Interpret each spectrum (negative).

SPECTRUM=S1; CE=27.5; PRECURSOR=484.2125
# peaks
306.0765 <1.00> (C10H16N3O6S-)
143.0464 <0.71> (C5H7N2O3-)
128.0356 <0.50> (C5H6NO3-)
61.9883 <0.42>
272.0885 <0.38> (C10H14N3O6-)
254.0782 <0.26> (C10H12N3O5-)
160.0074 <0.20> (C5H6NO3S-)
74.0248 <0.19> (C2H4NO2-)
99.0565 <0.18> (C4H7N2O-)
59.0138 <0.16> (C2H3O2-)
ID: Ion formula probably C22H34N3O7S-. Class: Carboxylic acids and derivatives.

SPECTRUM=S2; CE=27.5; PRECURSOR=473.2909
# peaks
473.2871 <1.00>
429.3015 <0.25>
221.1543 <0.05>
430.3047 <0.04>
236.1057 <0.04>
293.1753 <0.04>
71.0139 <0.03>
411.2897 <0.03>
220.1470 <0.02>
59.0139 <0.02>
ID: Mass differences fit CO2 to 429.3015. Ranked ion formulas (unconfirmed): C28H41O6- (score 0.86, explains 76%). Under C28H41O6-: fragments: 429.3015 C27H41O4-, 411.2897 C27H39O3-, 293.1753 C17H25O4-, 221.1543 C14H21O2-, 71.0139 C3H3O2-, 59.0139 C2H3O2-.

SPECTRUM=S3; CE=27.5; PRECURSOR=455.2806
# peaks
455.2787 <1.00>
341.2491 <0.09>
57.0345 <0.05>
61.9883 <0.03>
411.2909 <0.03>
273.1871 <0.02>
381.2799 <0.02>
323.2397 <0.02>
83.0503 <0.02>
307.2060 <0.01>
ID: Mass differences fit CO2 to 411.2909, C5H8O4 to 323.2397. Low-mass fragments fit 83.0503 C5H7O-, 57.0345 C3H5O-.

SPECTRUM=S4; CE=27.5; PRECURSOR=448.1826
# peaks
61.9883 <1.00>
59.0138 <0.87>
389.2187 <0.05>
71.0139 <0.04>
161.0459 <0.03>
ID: Low-mass fragments fit 59.0138 C2H3O2-. Ranked ion formulas (unconfirmed): C19H30NO11- (score 0.80, explains 93%).

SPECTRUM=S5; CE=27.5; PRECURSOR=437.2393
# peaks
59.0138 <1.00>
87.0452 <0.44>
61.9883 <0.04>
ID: Ranked ion formulas (unconfirmed): C20H37O10- (score 0.81, explains 84%). Under C20H37O10-: peaks explained: 87.0452 C4H7O2-, 59.0138 C2H3O2-.

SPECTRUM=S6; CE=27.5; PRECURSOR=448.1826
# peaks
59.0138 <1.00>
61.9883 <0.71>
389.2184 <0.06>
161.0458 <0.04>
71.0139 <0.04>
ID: Ranked ion formulas (unconfirmed): C19H30NO11- (score 0.77, explains 92%); C20H34NO6S2- (score 0.18, explains 92%). Under C19H30NO11-: fragment formulas: 161.0458 C6H9O5-, 59.0138 C2H3O2-.

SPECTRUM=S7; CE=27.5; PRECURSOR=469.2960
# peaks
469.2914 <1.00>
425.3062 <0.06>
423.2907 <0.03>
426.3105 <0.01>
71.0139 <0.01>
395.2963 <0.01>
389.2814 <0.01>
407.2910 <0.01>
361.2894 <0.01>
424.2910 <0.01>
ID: Mass differences fit CO2 to 425.3062, CH2O2 to 423.2907, C2H2O3 to 395.2963. Ranked ion formulas (unconfirmed): C29H41O5- (score 0.89, explains 65%). Under C29H41O5-: peaks explained: 425.3062 C28H41O3-, 423.2907 C28H39O3-, 395.2963 C27H39O2-, 361.2894 C27H37-, 71.0139 C3H3O2-.

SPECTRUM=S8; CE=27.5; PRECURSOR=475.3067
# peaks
475.3064 <1.00> (precursor)
351.2694 <0.25> (C25H35O-)
381.2801 <0.10> (C26H37O2- (C2H6O4 lost))
60.9931 <0.06> (CHO3-)
353.2849 <0.04> (C25H37O-)
352.2737 <0.04>
382.2831 <0.02>
125.0609 <0.01> (C7H9O2-)
61.9882 <0.01>
399.2891 <0.01>
ID: Ion formula probably C28H43O6-.

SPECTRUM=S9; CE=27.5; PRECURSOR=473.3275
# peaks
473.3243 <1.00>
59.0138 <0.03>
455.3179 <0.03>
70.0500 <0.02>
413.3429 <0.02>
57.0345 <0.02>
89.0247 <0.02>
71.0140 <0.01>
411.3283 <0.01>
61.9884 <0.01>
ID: Mass differences fit H2O to 455.3179. Low-mass fragments fit 89.0247 C3H5O3-, 71.0140 C3H3O2-, 59.0138 C2H3O2-, 57.0345 C3H5O-. Commonly read as 89.0247 (lactate), though other structures fit.

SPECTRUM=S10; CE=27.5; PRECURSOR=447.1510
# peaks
225.0770 <1.00> (C11H13O5-)
59.0138 <0.98> (C2H3O2-)
195.0665 <0.36> (C10H11O4-)
180.0430 <0.31> (C9H8O4-•)
210.0534 <0.17> (C10H10O5-•)
165.0196 <0.16> (C8H5O4-)
71.0139 <0.10> (C3H3O2-)
195.0299 <0.09> (C9H7O5-)
89.0245 <0.09> (C3H5O3-)
121.0297 <0.08> (C7H5O2-)
ID: C19H27O12-; most likely C17H24O10 as [M+CH3COO]-. No structure assigned.
Ranked candidates for C17H24O10 [M+CH3COO]-: COc1cc(C(=O)CCO)cc(OC)c1OC1OC(CO)C(O)C(O)C1O (in silico): 16%; COc1cc(C2OC2CO)cc(OC)c1OC1OC(CO)C(O)C(O)C1O: 6%; none of these: 78%

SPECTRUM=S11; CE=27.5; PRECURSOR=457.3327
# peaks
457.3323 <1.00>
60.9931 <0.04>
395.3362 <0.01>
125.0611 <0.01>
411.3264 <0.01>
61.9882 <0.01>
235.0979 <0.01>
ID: Low-mass fragments fit 125.0611 C7H9O2-. Ranked ion formulas (unconfirmed): C29H45O4- (score 0.41, explains 72%).

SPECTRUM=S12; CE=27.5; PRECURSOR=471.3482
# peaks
471.3484 <1.00> (precursor)
423.3275 <0.01> (C29H43O2- (CH4O2 lost))
427.3600 <0.01> (C29H47O2- (CO2 lost))
ID: Ion formula probably C30H47O4-.

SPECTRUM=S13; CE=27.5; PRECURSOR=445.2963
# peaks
445.2991 <1.00> (precursor)
383.2960 <0.17> (C26H39O2- (CH2O3 lost))
111.0453 <0.06> (C6H7O2-)
263.0925 <0.06> (C14H15O5-)
317.1394 <0.04> (C18H21O5-)
219.0663 <0.03> (C12H11O4-)
384.2994 <0.03>
59.0138 <0.03> (C2H3O2-)
233.0821 <0.03> (C13H13O4-)
220.0733 <0.02>
ID: Ion formula probably C27H41O5-.

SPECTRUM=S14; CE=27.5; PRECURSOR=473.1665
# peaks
473.1667 <1.00> (precursor)
175.0403 <0.94> (C10H7O3-)
160.0168 <0.83>
193.0508 <0.46> (C10H9O4-)
134.0376 <0.34> (C8H6O2-•)
132.0220 <0.15>
59.0138 <0.10> (C2H3O2-)
235.0615 <0.08> (C12H11O5-)
176.0441 <0.07>
71.0138 <0.06> (C3H3O2-)
ID: [M-H]- of C21H30O12; a weak lead is 6-Feruloylglucose 2,3,4-trihydroxy-3-methylbutylglycoside, COc1cc(C=CC(=O)OCC2OC(OCC(O)C(C)(O)CO)C(O)C(O)C2O)ccc1O or something close to it. Class: Fatty Acyls.
Ranked candidates for C21H30O12 [M-H]-: 6-Feruloylglucose 2,3,4-trihydroxy-3-methylbutylglycoside, COc1cc(C=CC(=O)OCC2OC(OCC(O)C(C)(O)CO)C(O)C(O)C2O)ccc1O: 7%; COc1cc(C=CC(=O)OCC2OC(OCC(C)(O)C(O)CO)C(O)C(O)C2O)ccc1O (in silico): 3%; none of these: 90%

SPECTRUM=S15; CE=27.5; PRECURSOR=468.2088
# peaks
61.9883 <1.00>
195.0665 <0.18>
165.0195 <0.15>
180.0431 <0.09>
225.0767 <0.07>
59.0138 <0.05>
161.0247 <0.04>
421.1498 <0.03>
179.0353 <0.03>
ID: Ranked ion formulas (unconfirmed): C19H34NO12- (score 0.70, explains 93%). Under C19H34NO12-: assigned ions: 225.0767 C11H13O5-, 195.0665 C10H11O4-, 165.0195 C8H5O4-, 161.0247 C9H5O3-, 59.0138 C2H3O2-.

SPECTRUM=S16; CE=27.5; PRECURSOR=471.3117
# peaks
471.3118 <1.00> (precursor)
427.3241 <0.03>
57.0345 <0.01> (C3H5O-)
339.2696 <0.01> (C24H35O-)
73.0295 <0.01> (C3H5O2-)
69.0346 <0.01> (C4H5O-)
ID: C29H43O5-; most likely C29H44O5 as [M-H]-. No structure assigned.
Ranked candidates for C29H44O5 [M-H]-: CC(=O)C1CCC2(C(=O)O)CCC3(C)C(CCC4C5(C)CCC(=O)C(C)(C)C5C(O)CC43C)C12: 13%; CC(=O)C1CCC2(C(=O)O)CCC3(C)C(CCC4C5(C)CC(O)C(=O)C(C)(C)C5CCC43C)C12: 7%; CC(=O)C1CCC2(C)C(CC=C3C4CC(C)(C)CCC4(C(=O)O)CCC32C)C1(C)CCC(=O)O: 3%; none of these: 77%

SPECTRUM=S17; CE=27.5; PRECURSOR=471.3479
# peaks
471.3480 <1.00> (precursor)
407.3320 <0.04> (C29H43O- (CH2O2 + H2O lost))
408.3351 <0.01>
339.2699 <0.01> (C24H35O-)
ID: Ion formula probably C30H47O4-.

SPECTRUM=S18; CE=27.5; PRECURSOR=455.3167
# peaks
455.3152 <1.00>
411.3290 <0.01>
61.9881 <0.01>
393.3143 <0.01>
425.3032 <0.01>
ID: The ion is C29H43O4-.

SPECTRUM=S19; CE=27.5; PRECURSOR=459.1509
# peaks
161.0246 <1.00> (C9H5O3-)
459.1508 <0.72> (precursor)
133.0298 <0.29> (C8H5O2-)
135.0454 <0.09> (C8H7O2-)
162.0279 <0.07>
179.0352 <0.06> (C9H7O4-)
59.0138 <0.05> (C2H3O2-)
71.0139 <0.04> (C3H3O2-)
ID: [M-H]- of C20H28O12; a weak lead is CC(O)(CO)C(O)COC1OC(COC(=O)C=Cc2ccc(O)c(O)c2)C(O)C(O)C1O or something close to it. Class: Fatty Acyls.

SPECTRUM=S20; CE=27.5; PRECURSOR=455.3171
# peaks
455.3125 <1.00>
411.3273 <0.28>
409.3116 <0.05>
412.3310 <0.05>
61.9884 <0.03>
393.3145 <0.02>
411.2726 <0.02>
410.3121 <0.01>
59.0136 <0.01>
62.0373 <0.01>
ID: Mass differences fit CO2 to 411.3273, CH2O2 to 409.3116. Ranked ion formulas (unconfirmed): C29H43O4- (score 0.43, explains 52%).

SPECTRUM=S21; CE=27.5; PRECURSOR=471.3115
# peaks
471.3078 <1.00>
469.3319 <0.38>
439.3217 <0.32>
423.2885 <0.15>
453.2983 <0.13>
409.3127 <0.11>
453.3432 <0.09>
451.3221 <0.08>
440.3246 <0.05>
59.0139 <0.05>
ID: Low-mass fragments fit 59.0139 C2H3O2-.

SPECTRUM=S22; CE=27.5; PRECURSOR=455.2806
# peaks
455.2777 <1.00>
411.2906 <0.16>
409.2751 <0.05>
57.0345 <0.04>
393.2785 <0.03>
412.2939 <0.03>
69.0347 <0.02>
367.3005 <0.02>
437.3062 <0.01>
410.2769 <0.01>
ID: Mass differences fit CH2O2 to 409.2751. Ranked ion formulas (unconfirmed): C28H39O5- (score 0.55, explains 59%). Under C28H39O5-: fragments: 411.2906 C27H39O3-, 409.2751 C27H37O3-, 367.3005 C26H39O-, 69.0347 C4H5O-, 57.0345 C3H5O-.

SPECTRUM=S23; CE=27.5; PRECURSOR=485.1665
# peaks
165.0559 <1.00> (C9H9O3-)
147.0454 <0.42> (C9H7O2-)
189.0559 <0.16> (C11H9O3-)
119.0504 <0.10> (C8H7O-)
61.9883 <0.09>
59.0138 <0.08> (C2H3O2-)
72.9931 <0.08> (C2HO3-)
166.0592 <0.06>
85.0296 <0.03>
ID: Ion formula probably C22H29O12-.

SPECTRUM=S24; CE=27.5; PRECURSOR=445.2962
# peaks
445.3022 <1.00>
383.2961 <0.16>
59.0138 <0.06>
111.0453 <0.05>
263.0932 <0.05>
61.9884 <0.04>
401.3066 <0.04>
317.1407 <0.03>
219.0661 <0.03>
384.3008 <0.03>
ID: Mass differences fit CO2 to 401.3066. Ranked ion formulas (unconfirmed): C27H41O5- (score 0.75, explains 74%). Under C27H41O5-: fragment formulas: 401.3066 C26H41O3-, 383.2961 C26H39O2-, 317.1407 C18H21O5-, 263.0932 C14H15O5-, 219.0661 C12H11O4-, 111.0453 C6H7O2-, 59.0138 C2H3O2-.

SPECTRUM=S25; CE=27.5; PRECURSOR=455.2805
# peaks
455.2802 <1.00> (precursor)
411.2906 <0.15> (C27H39O3- (CO2 lost))
412.2931 <0.03>
409.2745 <0.02> (C27H37O3- (CH2O2 lost))
59.0137 <0.01> (C2H3O2-)
340.2403 <0.01>
372.2299 <0.01>
135.0816 <0.01> (C9H11O-)
393.2814 <0.01> (C27H37O2- (CH2O3 lost))
297.2219 <0.01>
ID: Ion formula probably C28H39O5-.

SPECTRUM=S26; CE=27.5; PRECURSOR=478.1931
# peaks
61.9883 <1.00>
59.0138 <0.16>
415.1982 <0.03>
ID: Low-mass fragments fit 59.0138 C2H3O2-. Ranked ion formulas (unconfirmed): C20H32NO12- (score 0.80, explains 100%).

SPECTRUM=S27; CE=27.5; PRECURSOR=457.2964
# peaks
457.2971 <1.00> (precursor)
413.3070 <0.18> (C27H41O3- (CO2 lost))
325.2174 <0.09> (C22H29O2-)
414.3098 <0.04>
411.2926 <0.02>
61.9884 <0.02>
326.2219 <0.01>
59.0138 <0.01> (C2H3O2-)
309.2076 <0.01> (C18H29O4-)
95.0506 <0.01> (C6H7O-)
ID: Ion formula probably C28H41O5-.

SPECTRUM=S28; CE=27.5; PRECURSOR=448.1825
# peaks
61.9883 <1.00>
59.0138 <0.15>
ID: Low-mass fragments fit 59.0138 C2H3O2-. Ranked ion formulas (unconfirmed): C19H30NO11- (score 0.87, explains 88%).

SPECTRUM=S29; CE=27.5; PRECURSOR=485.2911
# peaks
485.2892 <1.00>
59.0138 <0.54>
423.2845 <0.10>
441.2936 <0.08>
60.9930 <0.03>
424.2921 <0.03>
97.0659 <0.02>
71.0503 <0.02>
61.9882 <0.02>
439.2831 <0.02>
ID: Low-mass fragments fit 59.0138 C2H3O2-.

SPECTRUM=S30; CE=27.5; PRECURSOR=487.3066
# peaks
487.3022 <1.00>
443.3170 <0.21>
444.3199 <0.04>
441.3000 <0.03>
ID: Mass differences fit CO2 to 443.3170. Ranked ion formulas (unconfirmed): C29H43O6- (score 0.43, explains 47%).

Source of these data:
Source given for the study: Ziziphus jujuba
MS platform: Q Exactive
Study: Reference metabolome of Ziziphus jujuba, several tissues, redundant spectra removed
